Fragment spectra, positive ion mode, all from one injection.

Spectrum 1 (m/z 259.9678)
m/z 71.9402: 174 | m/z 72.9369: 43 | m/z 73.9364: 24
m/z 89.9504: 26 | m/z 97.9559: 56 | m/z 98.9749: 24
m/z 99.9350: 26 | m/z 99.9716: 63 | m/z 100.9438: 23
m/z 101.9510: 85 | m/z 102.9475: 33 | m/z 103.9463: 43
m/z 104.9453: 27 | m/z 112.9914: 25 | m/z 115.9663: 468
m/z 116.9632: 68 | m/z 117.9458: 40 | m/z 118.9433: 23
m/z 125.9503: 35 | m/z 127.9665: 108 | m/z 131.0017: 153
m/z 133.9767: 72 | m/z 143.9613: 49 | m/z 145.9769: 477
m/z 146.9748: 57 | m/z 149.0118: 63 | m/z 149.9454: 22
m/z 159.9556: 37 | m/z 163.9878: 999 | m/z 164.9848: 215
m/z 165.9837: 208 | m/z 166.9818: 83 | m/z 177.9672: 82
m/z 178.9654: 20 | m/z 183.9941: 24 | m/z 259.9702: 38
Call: Reads as inorganic or metal-containing ion. Eluted at 168 s.

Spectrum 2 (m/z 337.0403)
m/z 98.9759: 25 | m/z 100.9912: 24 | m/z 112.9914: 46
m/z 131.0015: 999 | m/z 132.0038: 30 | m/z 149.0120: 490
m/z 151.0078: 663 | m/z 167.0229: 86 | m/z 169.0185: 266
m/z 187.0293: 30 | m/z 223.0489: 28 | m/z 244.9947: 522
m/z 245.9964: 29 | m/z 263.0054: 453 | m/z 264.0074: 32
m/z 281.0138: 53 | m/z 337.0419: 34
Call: Candidate ion formulas, none certain: C15H14ClN2O3S+ (score 0.17, explains 97%). Eluted at 519 s.

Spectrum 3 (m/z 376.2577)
m/z 125.0711: 53 = C6H9N2O+ | m/z 126.0550: 59 = C6H8NO2+ | m/z 208.1446: 67 = C11H18N3O+ (C10H16O2 lost)
m/z 209.1287: 205 = C11H17N2O2+ (C10H17NO lost) | m/z 218.1294: 148 = C12H16N3O+ (C9H18O2 lost) | m/z 275.1756: 152 = C16H23N2O2+ from *c1cc(NC(=O)C(C)(C)C)cc(NC(=O)C(C)(C)C)c1
m/z 292.2019: 197 = C16H26N3O2+ from *Nc1cc(NC(=O)C(C)(C)C)cc(NC(=O)C(C)(C)C)c1 | m/z 293.1876: 99 | m/z 302.1861: 201 = C17H24N3O2+ (C4H10O lost)
m/z 376.2594: 999 = precursor
Call: Likely CC(C)(C)C(=O)Nc1cc(NC(=O)C(C)(C)C)cc(NC(=O)C(C)(C)C)c1 (C21H33N3O3, [M+H]+). Class: Benzene and substituted derivatives. Eluted at 529 s.
Ranked candidates for C21H33N3O3 [M+H]+: CC(C)(C)C(=O)Nc1cc(NC(=O)C(C)(C)C)cc(NC(=O)C(C)(C)C)c1 (0.70) | none of these (0.30)

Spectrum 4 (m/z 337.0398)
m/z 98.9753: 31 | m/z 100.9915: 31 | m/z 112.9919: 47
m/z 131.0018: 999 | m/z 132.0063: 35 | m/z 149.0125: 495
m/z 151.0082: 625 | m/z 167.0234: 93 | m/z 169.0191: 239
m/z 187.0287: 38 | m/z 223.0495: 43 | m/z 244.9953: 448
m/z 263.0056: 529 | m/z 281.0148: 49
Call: Candidate ion formulas, none certain: C15H14ClN2O3S+ (score 0.17, explains 97%). Eluted at 232 s.

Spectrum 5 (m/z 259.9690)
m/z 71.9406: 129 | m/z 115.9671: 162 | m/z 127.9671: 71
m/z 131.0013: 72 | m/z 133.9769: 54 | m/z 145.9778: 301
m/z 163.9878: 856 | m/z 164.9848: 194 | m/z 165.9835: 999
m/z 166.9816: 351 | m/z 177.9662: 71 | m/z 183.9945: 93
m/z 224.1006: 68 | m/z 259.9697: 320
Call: Reads as inorganic or metal-containing ion. Eluted at 532 s.

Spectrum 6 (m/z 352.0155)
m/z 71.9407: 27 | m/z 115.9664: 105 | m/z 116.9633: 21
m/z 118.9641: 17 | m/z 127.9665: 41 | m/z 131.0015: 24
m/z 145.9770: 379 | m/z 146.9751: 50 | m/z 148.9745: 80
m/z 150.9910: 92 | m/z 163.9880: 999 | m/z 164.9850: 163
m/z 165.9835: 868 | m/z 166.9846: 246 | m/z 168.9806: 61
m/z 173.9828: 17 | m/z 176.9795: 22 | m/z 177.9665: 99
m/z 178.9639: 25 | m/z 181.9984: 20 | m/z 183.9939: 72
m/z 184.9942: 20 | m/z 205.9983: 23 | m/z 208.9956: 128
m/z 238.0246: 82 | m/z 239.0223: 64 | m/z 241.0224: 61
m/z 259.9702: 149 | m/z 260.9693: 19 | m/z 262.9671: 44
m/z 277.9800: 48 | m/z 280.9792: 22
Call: Reads as inorganic or metal-containing ion. Eluted at 277 s.

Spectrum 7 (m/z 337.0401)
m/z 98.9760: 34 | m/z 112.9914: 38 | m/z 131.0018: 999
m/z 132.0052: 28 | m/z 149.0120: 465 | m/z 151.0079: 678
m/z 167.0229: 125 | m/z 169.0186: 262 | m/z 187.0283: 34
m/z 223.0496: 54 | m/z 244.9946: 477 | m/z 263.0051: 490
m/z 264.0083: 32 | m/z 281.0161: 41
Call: Candidate ion formulas, none certain: C15H14ClN2O3S+ (score 0.10, explains 94%). Eluted at 306 s.

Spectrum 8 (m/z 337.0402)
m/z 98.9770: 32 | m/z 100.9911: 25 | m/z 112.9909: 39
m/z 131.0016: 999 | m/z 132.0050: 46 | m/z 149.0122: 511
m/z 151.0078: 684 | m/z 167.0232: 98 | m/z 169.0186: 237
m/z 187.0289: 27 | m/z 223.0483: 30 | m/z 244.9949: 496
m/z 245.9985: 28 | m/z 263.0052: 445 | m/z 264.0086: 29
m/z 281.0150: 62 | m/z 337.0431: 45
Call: Candidate ion formulas, none certain: C15H14ClN2O3S+ (score 0.10, explains 94%). Eluted at 369 s.

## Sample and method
MS platform: impact
Run type: blank
Study: Burkholderia trimethoprim LB
Repository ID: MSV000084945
